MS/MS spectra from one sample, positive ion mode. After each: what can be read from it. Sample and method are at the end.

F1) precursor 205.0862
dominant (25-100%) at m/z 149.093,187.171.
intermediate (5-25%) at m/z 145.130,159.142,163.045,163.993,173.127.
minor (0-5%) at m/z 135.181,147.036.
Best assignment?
Ion formula C12H13O3+; adduct and structure open. A better scan would help confirm this. Much of the strong signal is not assigned to this ion. RT 1235 s.

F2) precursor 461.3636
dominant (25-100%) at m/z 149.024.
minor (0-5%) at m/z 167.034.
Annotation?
Ion C29H49O4+, likely [M+H]+ of C29H48O4; structure open. Class: Benzene and substituted derivatives. RT 1237 s.
Ranked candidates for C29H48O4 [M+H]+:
  0.23 1-O-decyl 2-O-undecyl benzene-1,2-dicarboxylate, CCCCCCCCCCCOC(=O)c1ccccc1C(=O)OCCCCCCCCCC
  0.11 2-henicosoxycarbonylbenzoic acid, CCCCCCCCCCCCCCCCCCCCCOC(=O)c1ccccc1C(=O)O
  0.66 none of these
Peaks:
  m/z 149.024 C8H5O3+

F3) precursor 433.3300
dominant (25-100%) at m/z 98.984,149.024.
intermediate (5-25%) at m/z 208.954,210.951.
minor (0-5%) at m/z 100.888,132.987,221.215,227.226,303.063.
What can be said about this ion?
Best ion formula, uncertain: C27H45O4+. RT 1242 s.
Ranked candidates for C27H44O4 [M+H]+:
  0.16 2-O-decyl 1-O-nonyl benzene-1,2-dicarboxylate, CCCCCCCCCCOC(=O)c1ccccc1C(=O)OCCCCCCCCC
  0.84 none of these
Peaks:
  m/z 149.024 C8H5O3+

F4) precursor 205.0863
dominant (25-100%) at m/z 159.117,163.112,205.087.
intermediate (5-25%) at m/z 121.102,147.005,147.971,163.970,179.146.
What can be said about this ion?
Best ion formula, uncertain: C12H13O3+. A better scan would help confirm this. RT 1245 s.

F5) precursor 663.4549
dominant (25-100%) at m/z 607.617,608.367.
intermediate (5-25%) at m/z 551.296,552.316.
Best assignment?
Best ion formula, uncertain: C42H64O4P+. A better scan would help confirm this. Much of the strong signal is not assigned to this ion. RT 1257 s.

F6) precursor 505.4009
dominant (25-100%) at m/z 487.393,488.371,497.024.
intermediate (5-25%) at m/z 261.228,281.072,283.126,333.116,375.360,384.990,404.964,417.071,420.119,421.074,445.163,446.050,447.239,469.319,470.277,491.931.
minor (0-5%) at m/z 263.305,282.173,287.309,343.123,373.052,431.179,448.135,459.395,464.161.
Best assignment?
Best ion formula, uncertain: C30H53N2O4+. RT 1258 s.

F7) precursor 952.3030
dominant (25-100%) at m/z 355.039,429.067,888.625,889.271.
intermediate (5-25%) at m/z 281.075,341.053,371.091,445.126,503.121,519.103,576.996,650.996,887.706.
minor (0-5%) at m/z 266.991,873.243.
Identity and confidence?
Reads as siloxane background ion. A better scan would help confirm this. RT 1261 s.

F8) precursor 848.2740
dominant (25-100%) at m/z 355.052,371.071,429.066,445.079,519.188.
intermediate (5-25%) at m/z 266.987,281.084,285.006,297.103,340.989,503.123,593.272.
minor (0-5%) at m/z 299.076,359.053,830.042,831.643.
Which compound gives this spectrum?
Reads as siloxane background ion. A better scan would help confirm this. RT 1278 s.

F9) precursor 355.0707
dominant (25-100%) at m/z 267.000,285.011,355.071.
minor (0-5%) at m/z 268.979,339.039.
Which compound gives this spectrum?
Reads as siloxane background ion. RT 1285 s.

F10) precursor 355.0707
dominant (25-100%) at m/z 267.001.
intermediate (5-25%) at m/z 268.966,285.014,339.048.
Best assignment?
Reads as siloxane background ion. A better scan would help confirm this. RT 1285 s.

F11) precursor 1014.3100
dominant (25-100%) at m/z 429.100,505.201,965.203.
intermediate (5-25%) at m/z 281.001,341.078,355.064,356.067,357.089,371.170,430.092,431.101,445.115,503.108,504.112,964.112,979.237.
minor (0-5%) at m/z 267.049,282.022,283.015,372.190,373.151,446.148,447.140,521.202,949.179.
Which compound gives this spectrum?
Reads as siloxane background ion. A better scan would help confirm this. RT 1287 s.

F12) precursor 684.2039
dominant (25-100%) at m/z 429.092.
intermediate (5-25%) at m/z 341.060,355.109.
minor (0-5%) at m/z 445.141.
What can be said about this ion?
Reads as siloxane background ion. A better scan would help confirm this. RT 1293 s.

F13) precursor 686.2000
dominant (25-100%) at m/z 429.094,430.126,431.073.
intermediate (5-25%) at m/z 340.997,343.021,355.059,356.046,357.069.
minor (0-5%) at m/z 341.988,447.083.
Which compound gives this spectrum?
Reads as siloxane background ion. A better scan would help confirm this. RT 1293 s.

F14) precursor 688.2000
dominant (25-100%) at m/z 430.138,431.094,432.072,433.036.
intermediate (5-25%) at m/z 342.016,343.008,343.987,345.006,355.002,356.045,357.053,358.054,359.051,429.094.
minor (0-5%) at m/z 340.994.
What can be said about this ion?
Tentative formulas, best first: C29H39NO16P+ (98% of fragment height). RT 1294 s.

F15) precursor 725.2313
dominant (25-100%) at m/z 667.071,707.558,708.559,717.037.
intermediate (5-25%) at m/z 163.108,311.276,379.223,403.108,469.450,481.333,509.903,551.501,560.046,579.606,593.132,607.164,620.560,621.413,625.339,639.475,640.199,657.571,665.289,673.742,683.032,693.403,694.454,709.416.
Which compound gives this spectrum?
Best ion formula, uncertain: C33H41O18+. A better scan would help confirm this. Much of the strong signal is not assigned to this ion. RT 1295 s.

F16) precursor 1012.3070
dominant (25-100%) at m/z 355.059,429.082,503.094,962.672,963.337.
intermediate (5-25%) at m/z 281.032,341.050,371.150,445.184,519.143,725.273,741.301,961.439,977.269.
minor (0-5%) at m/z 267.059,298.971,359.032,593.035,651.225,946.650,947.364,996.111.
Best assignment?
Reads as siloxane background ion. A better scan would help confirm this. RT 1296 s.

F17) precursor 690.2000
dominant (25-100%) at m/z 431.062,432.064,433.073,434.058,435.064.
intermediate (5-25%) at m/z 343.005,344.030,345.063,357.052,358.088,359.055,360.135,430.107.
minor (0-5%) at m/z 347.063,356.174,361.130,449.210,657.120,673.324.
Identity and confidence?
Tentative formulas, best first: C25H41NO19P+ (92% of fragment height). RT 1298 s.

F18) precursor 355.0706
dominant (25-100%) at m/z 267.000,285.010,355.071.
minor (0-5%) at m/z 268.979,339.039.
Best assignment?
Reads as siloxane background ion. RT 1298 s.

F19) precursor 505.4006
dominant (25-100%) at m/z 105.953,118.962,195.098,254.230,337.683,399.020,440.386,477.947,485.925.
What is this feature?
Best ion formula, uncertain: C30H53N2O4+. A better scan would help confirm this. RT 1301 s.

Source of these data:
MS platform: LTQ Velos ETD
Run type: blank
Method: lipidomics LC-MS/MS positive mode
Title: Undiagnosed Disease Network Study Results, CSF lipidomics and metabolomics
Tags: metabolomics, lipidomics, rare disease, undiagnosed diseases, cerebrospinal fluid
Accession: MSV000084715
